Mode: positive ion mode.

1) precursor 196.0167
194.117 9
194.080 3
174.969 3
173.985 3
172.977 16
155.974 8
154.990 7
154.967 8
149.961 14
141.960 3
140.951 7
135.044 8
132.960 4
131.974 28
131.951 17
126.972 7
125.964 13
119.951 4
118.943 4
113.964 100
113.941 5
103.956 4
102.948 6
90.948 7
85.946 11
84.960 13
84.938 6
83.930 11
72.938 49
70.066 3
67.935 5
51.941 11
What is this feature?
Reads as inorganic or metal-containing ion. Elutes at 6.3 min.

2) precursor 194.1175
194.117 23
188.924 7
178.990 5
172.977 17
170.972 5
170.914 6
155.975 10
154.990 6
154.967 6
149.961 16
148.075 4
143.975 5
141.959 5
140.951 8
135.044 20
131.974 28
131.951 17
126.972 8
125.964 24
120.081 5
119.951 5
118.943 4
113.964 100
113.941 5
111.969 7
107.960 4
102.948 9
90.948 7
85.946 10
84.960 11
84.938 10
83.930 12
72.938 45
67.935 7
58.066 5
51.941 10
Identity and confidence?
Tentative composition C11H16NO2+. Much of the strong signal is not assigned to this ion. Elutes at 6.3 min.

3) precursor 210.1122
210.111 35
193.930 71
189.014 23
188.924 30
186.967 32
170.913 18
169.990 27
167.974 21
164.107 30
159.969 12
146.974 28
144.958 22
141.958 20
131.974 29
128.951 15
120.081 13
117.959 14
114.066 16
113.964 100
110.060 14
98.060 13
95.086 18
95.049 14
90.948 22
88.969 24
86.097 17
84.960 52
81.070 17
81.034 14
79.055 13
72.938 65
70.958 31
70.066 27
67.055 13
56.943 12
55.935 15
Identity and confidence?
Tentative composition C11H16NO3+. Much of the strong signal is not assigned to this ion. Elutes at 6.3 min.

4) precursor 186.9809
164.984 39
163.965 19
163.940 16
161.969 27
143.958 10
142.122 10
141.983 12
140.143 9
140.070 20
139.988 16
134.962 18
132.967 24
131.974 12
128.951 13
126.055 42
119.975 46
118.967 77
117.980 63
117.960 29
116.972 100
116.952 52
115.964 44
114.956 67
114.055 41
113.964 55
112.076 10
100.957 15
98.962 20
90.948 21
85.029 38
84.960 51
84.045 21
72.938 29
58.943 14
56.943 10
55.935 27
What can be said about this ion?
Reads as inorganic or metal-containing ion. Elutes at 6.3 min.

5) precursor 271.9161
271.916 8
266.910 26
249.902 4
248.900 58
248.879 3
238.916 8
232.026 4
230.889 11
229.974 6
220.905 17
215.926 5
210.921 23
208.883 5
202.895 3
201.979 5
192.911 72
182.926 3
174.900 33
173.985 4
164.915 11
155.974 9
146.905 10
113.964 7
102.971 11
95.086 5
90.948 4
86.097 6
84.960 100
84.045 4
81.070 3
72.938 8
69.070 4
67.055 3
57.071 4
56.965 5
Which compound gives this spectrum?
Reads as inorganic or metal-containing ion. Elutes at 6.3 min.

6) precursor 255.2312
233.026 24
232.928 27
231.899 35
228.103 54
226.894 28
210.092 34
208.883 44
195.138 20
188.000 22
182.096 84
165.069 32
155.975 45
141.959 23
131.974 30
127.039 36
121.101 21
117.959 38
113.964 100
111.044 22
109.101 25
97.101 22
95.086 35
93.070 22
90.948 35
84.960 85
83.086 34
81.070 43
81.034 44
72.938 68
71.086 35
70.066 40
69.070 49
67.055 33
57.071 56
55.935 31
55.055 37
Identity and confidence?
By mass alone: 109.101 C8H13+, 97.101 C7H13+, 95.086 C7H11+, 83.086 C6H11+, 81.070 C6H9+, 71.086 C5H11+, 69.070 C5H9+, 67.055 C5H7+, 57.071 C4H9+, 55.055 C4H7+. Elutes at 6.3 min.

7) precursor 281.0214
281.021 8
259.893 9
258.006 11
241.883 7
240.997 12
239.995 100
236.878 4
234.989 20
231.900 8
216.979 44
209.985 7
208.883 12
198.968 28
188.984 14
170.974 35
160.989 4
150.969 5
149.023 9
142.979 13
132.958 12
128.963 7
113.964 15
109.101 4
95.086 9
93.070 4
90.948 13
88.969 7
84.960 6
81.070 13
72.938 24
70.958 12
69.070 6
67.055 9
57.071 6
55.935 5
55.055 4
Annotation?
Reads as inorganic or metal-containing ion. Elutes at 6.3 min.

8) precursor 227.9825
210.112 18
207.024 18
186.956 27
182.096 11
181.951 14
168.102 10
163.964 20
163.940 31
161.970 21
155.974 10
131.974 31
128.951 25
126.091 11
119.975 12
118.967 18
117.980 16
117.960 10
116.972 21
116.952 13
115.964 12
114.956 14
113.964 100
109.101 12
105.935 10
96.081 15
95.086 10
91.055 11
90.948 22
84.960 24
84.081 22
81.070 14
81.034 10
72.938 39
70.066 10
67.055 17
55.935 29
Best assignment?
Likely iron adduct ion: FeC6H8N2O4+. Elutes at 6.3 min.

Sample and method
Source: Mus musculus
MS platform: Q Exactive Plus
Method: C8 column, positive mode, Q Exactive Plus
Time: 17 days after infection
Strain: C3H/HeJ
Health: acute Chagas disease
Treatment: infected, carnitine
Material: liver
Data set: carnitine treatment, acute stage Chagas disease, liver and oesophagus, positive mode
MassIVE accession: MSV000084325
